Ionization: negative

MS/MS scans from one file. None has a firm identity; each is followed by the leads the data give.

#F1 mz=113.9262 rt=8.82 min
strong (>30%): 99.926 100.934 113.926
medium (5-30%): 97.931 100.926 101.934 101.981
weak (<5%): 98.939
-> Reads as inorganic or metal-containing ion.

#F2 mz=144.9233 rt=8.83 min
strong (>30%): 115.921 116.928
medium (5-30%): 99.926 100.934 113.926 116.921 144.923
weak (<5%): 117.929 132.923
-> Reads as inorganic or metal-containing ion.

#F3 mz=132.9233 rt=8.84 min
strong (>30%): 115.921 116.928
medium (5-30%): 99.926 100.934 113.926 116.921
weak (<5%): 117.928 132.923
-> Reads as inorganic or metal-containing ion.

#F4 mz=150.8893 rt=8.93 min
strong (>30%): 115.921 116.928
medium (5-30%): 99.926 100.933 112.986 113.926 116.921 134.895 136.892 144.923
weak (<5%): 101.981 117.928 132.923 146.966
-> Reads as inorganic or metal-containing ion.

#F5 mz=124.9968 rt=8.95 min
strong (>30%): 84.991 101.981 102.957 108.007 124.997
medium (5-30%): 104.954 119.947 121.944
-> Reads as inorganic or metal-containing ion.

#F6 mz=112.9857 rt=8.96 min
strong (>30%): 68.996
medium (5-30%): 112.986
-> [M-H]- of C2HF3O2, probably Trifluoroacetic acid, O=C(O)C(F)(F)F. Likely class: Carboxylic acids and derivatives.
Assigned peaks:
- 112.986 C2F3O2- (precursor)
- 68.996 CF3- loss of CO2
Chance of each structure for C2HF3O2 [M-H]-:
- 81% Trifluoroacetic acid, O=C(O)C(F)(F)F
- 19% none of these

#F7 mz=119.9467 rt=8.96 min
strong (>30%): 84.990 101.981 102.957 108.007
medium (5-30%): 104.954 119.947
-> Reads as inorganic or metal-containing ion.

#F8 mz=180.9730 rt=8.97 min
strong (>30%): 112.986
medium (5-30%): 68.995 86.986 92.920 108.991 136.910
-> [M-H+HCOONa]- of C2HF3O2, probably Trifluoroacetic acid, O=C(O)C(F)(F)F. Another ion of the same compound would help confirm this.
Assigned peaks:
- 112.986 C2F3O2- loss of CHNaO2
- 86.986 CHFNaO2- loss of C2F2O2
- 68.995 CF3-

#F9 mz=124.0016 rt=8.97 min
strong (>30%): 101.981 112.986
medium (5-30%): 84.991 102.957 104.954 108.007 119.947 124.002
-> Reads as inorganic or metal-containing ion.

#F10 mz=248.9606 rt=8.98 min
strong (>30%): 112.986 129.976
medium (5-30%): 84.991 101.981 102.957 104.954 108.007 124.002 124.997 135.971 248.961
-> Reads as inorganic or metal-containing ion.

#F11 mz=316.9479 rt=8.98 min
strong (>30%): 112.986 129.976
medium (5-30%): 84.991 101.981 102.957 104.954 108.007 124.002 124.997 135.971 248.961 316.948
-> Reads as inorganic or metal-containing ion.

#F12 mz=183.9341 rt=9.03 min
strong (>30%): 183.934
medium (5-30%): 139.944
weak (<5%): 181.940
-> Reads as inorganic or metal-containing ion. This scan alone may not settle the call.

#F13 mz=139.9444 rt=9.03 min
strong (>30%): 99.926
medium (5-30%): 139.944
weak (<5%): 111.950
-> Reads as inorganic or metal-containing ion. This scan alone may not settle the call.

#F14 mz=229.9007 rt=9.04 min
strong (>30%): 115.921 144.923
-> Reads as inorganic or metal-containing ion.

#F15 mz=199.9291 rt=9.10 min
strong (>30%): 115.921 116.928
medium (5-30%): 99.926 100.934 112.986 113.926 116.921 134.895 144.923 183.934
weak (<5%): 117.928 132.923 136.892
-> Reads as inorganic or metal-containing ion.

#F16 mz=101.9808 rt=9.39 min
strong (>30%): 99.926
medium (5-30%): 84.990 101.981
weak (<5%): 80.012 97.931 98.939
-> Reads as inorganic or metal-containing ion.

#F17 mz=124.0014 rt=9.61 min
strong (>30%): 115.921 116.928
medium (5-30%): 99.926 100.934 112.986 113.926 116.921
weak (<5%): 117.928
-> Reads as inorganic or metal-containing ion.

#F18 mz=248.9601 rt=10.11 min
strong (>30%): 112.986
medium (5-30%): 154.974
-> Reads as inorganic or metal-containing ion. This scan alone may not settle the call.

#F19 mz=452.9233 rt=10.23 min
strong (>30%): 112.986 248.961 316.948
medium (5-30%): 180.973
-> Reads as inorganic or metal-containing ion.

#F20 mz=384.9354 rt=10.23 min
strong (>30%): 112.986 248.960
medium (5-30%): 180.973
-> Reads as salt cluster ion (C6O6F9Na2-).

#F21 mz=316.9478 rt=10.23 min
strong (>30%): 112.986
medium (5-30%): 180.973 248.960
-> Reads as salt cluster ion (C5HO6F6Na2-).

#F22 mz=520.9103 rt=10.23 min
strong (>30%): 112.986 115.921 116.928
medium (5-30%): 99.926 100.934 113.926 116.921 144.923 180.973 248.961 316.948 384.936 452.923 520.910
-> Reads as inorganic or metal-containing ion.

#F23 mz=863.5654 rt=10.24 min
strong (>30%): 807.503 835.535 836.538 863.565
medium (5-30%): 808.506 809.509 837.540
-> Ion C45H84O13P-, likely [M-H]- of C45H85O13P; structure open. Likely class: Glycerophospholipids. This scan alone may not settle the call.
Assigned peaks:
- 863.565 C45H84O13P- (precursor)
- 835.535 C43H80O13P- loss of C2H4
- 807.503 C41H76O13P- loss of C4H8

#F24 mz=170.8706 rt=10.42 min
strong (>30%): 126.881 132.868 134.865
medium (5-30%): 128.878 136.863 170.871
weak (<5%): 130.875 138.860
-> Reads as inorganic or metal-containing ion.

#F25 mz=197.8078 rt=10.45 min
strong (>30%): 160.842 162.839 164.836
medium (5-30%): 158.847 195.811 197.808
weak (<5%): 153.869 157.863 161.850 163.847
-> Reads as inorganic or metal-containing ion.

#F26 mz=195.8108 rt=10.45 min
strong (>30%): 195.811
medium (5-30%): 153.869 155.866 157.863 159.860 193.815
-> Reads as inorganic or metal-containing ion.

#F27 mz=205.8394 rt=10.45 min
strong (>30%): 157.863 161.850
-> Reads as inorganic or metal-containing ion. This scan alone may not settle the call.

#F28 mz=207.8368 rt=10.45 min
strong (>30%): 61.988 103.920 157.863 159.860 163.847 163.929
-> Reads as inorganic or metal-containing ion.

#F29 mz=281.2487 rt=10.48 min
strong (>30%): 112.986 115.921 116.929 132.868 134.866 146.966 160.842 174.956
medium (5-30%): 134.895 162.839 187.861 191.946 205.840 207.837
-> Tentative composition C18H33O2-. Much of the strong signal is not assigned to this ion.
